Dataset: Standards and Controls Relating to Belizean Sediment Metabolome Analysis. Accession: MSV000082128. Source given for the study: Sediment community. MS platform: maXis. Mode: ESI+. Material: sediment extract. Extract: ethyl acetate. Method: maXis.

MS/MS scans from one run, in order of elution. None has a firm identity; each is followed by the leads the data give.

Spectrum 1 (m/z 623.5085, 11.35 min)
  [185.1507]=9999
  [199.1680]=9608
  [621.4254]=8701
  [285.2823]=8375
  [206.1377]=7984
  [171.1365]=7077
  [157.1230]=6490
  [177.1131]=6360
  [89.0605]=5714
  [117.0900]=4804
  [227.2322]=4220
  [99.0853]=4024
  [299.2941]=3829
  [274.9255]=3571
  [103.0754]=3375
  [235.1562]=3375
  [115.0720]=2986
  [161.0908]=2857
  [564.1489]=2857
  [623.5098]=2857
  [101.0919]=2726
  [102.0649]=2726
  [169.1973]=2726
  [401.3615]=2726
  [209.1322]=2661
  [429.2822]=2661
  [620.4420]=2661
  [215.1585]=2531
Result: Fragments with one fitting formula: 161.0908 C6H13N2O3+, 117.0900 C6H13O2+, 102.0649 C3H8N3O+.

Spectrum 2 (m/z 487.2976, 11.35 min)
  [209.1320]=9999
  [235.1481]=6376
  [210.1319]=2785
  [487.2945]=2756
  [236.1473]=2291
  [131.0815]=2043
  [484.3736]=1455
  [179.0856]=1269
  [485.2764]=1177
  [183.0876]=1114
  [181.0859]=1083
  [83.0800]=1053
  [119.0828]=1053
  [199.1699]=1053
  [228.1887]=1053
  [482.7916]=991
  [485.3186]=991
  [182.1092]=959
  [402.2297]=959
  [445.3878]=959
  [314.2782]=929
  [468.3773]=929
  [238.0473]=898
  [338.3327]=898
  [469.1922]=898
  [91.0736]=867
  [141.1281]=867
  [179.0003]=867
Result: Not annotated.

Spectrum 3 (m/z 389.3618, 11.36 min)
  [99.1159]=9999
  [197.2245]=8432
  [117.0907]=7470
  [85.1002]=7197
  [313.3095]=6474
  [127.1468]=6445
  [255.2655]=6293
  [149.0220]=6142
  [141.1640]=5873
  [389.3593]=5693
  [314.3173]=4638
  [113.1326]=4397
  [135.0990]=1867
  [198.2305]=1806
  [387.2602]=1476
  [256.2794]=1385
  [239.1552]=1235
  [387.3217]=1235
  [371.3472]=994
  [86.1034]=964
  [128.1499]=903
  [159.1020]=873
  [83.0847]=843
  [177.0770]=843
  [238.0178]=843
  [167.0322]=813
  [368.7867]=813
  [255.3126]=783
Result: Tentative composition C23H49O4+. Confidence 0.69.
Structure candidates for C23H48O4 [M+H]+, most likely first: CCCCCCCCCCCCCCOCC(C)OCC(C)OCC(C)O (0.11); 2-[2-(2-tetradecoxypropoxy)propoxy]propan-1-ol, CCCCCCCCCCCCCCOC(C)COC(C)COC(C)CO (0.03); none of these (0.86)
Fragment ions: 389.3593 C23H49O4+ (precursor); 255.2655 C17H35O+; 197.2245 C14H29+; 127.1468 C9H19+; 117.0907 C6H13O2+; 113.1326 C8H17+; 99.1159 C7H15+; 85.1002 C6H13+; 83.0847 C6H11+

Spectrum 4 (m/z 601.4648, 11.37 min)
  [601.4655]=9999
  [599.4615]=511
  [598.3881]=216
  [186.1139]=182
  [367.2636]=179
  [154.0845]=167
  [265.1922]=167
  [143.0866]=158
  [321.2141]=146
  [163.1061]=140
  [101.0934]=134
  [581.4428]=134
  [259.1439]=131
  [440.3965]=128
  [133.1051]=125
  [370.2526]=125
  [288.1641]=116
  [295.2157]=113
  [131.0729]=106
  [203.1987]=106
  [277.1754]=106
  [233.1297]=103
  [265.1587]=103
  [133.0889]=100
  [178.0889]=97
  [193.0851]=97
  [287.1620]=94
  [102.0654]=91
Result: Fragments with one fitting formula: 163.1061 C6H15N2O3+, 102.0654 C3H8N3O+.

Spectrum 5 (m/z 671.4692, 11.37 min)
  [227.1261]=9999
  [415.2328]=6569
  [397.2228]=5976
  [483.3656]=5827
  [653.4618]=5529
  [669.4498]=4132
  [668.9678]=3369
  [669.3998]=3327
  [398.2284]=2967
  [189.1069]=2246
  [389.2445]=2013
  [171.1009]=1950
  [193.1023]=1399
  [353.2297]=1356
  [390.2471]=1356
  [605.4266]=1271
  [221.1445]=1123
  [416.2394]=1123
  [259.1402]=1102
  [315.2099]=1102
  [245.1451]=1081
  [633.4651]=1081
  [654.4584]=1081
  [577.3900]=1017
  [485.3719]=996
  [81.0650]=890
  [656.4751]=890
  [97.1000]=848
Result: Fragments with one fitting formula: 171.1009 C9H15O3+, 97.1000 C7H13+.

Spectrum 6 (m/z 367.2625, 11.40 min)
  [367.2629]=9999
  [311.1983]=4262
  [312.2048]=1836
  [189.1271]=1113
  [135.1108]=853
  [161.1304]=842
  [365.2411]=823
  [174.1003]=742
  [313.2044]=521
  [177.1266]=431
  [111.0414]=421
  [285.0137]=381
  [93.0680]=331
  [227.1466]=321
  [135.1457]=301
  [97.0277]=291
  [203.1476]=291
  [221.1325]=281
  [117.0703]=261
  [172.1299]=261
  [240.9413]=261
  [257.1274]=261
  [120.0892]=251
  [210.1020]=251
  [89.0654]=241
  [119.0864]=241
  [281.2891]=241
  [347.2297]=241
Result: Losses from the precursor: C4H8 to 311.1983. Fragments with one fitting formula: 97.0277 C5H5O2+.

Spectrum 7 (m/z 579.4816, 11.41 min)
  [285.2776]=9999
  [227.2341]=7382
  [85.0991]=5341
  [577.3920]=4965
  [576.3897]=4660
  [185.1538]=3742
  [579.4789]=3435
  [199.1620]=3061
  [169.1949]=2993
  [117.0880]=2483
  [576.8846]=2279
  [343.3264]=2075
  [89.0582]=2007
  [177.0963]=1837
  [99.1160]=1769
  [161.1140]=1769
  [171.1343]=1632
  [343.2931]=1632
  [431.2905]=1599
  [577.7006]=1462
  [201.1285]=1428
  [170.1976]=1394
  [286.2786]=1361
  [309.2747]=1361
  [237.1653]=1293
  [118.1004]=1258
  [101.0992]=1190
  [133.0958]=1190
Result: Tentative composition C32H67O8+. Some main peaks are unassigned, so the spectrum may be mixed.

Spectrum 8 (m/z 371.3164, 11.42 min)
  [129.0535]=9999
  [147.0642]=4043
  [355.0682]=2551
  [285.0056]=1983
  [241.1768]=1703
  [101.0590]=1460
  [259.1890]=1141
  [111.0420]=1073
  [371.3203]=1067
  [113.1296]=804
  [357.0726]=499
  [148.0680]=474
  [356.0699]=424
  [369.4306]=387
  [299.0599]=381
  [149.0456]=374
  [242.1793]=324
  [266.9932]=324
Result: Tentatively Di(2-ethylhexyl) adipate, CCCCC(CC)COC(=O)CCCCC(=O)OCC(CC)CCCC (C22H42O4, [M+H]+). Likely class: Fatty Acyls. This scan alone may not settle the call. Confidence 0.58.
Structure candidates for C22H42O4 [M+H]+, most likely first: Di(2-ethylhexyl) adipate, CCCCC(CC)COC(=O)CCCCC(=O)OCC(CC)CCCC (0.58); bis(2,2,4-trimethylpentyl) hexanedioate, CC(C)CC(C)(C)COC(=O)CCCCC(=O)OCC(C)(C)CC(C)C (0.04); Dioctyl adipate, CCCCCCCCOC(=O)CCCCC(=O)OCCCCCCCC (0.03); none of these (0.35)
Fragment ions: 259.1890 C14H27O4+; 147.0642 C6H11O4+; 129.0535 C6H9O3+; 101.0590 C5H9O2+

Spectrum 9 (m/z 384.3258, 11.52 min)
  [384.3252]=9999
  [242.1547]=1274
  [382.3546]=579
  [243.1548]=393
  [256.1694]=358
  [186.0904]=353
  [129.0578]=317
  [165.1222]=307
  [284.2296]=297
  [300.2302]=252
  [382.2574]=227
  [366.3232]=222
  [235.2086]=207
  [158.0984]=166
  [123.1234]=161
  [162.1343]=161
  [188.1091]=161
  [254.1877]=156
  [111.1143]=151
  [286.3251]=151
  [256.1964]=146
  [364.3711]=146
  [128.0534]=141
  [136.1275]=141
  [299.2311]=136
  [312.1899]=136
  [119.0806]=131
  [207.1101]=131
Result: Fragments with one fitting formula: 165.1222 C6H17N2O3+, 119.0806 C4H11N2O2+.

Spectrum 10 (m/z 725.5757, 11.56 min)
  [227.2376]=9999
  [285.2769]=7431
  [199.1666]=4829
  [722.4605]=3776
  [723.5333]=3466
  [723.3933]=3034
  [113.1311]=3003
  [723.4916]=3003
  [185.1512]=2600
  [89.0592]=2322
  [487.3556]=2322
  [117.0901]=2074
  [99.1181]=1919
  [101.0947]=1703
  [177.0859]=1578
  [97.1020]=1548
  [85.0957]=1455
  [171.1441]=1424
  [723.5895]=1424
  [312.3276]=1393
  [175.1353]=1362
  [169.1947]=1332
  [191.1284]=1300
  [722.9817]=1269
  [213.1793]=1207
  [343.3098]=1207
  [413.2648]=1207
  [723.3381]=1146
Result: Fragments with one fitting formula: 117.0901 C6H13O2+, 113.1311 C8H17+, 89.0592 C4H9O2+.

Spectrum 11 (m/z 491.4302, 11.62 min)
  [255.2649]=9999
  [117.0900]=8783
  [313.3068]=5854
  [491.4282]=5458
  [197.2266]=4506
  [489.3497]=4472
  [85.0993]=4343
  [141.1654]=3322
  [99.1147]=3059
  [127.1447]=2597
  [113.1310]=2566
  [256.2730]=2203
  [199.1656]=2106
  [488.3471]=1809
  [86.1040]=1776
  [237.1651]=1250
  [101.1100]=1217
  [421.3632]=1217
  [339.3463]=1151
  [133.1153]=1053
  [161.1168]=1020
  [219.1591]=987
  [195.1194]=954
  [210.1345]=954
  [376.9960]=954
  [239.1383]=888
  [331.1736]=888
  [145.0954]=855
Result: Fragments with one fitting formula: 161.1168 C8H17O3+, 117.0900 C6H13O2+, 113.1310 C8H17+.

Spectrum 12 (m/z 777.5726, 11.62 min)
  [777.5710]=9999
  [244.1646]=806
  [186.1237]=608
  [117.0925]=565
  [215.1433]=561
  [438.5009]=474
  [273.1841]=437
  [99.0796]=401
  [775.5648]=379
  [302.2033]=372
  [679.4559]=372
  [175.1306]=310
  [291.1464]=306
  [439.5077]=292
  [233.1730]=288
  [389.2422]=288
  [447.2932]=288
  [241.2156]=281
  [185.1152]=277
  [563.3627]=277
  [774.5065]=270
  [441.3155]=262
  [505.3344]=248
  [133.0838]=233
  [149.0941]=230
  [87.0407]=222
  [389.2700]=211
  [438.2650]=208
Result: Fragments with one fitting formula: 99.0796 C6H11O+.

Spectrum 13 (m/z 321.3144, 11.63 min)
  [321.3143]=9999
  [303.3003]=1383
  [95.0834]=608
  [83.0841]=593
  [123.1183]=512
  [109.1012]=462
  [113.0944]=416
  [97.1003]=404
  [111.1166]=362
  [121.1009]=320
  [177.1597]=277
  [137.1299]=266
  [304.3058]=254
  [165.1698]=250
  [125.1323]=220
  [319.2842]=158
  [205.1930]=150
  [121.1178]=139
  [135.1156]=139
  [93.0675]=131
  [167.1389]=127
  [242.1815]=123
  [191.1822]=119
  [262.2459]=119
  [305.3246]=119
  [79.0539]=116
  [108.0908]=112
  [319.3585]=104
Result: Ion formula C22H41O+; adduct and structure open.

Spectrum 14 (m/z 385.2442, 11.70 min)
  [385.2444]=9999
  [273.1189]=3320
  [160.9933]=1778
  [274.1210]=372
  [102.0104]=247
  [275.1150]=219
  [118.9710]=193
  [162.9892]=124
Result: C19H37N4S2+; most likely C19H36N4S2 as [M+H]+. No structure assigned. Confidence 0.83.
Structure candidates for C19H36N4S2 [M+H]+, most likely first: 4,6-bis(octylsulfanyl)-1,3,5-triazin-2-amine, CCCCCCCCSc1nc(N)nc(SCCCCCCCC)n1 (0.23); 6-(dioctylamino)-1H-1,3,5-triazine-2,4-dithione, CCCCCCCCN(CCCCCCCC)c1nc(=S)[nH]c(=S)[nH]1 (0.09); CCCCC(CC)CSc1nc(N)nc(SCC(CC)CCCC)n1 (in silico) (0.07); 6-[bis(2-ethylhexyl)amino]-1H-1,3,5-triazine-2,4-dithione, CCCCC(CC)CN(CC(CC)CCCC)c1nc(=S)[nH]c(=S)[nH]1 (0.03); none of these (0.58)
Fragment ions: 385.2444 C19H37N4S2+ (precursor); 273.1189 C11H21N4S2+

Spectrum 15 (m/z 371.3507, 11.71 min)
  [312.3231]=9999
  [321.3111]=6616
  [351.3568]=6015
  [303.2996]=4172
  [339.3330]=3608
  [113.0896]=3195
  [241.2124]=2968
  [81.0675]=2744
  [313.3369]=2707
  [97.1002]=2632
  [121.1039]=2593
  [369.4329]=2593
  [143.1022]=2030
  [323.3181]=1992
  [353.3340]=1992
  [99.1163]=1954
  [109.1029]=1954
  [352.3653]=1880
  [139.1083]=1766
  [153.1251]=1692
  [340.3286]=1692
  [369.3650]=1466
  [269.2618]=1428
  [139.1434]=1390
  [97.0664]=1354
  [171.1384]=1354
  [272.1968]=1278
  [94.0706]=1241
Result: Tentative composition C23H47O3+. This scan alone may not settle the call. Some main peaks are unassigned, so the spectrum may be mixed.

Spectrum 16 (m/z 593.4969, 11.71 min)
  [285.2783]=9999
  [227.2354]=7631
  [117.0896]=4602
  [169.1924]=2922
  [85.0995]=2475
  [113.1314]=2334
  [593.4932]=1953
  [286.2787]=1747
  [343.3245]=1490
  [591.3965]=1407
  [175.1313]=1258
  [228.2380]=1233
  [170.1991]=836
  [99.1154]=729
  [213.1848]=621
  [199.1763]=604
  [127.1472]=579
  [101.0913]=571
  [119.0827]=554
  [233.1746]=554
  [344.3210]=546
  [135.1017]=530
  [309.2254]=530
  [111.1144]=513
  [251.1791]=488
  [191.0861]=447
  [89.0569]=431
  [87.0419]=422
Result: Fragments with one fitting formula: 127.1472 C9H19+, 113.1314 C8H17+.

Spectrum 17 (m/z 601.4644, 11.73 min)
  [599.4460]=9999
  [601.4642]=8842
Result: Ranked ion formulas (unconfirmed): C32H66NaO8+ (score 0.25, explains 88%).

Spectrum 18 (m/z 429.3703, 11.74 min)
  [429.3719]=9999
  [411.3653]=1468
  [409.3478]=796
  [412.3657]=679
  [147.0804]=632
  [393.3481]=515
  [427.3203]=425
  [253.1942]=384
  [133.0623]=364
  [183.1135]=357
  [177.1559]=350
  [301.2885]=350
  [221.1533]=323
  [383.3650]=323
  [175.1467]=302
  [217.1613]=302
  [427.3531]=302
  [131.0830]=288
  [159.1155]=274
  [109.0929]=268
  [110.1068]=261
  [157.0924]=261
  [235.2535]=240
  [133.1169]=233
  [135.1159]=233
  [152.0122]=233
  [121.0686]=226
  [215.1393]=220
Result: Losses from the precursor: 2 H2O to 393.3481. Fragments with one fitting formula: 159.1155 C12H15+, 135.1159 C10H15+.

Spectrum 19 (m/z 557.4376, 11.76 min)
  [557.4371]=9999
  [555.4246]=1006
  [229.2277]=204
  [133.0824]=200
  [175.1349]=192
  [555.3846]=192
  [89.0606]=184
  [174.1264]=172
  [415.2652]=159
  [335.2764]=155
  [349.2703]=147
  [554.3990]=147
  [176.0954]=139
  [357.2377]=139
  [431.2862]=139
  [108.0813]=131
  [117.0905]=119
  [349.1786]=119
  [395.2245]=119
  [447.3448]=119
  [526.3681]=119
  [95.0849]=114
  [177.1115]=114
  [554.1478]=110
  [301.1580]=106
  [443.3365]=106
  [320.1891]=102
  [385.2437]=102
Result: Fragments with one fitting formula: 174.1264 C12H16N+, 117.0905 C6H13O2+, 95.0849 C7H11+.
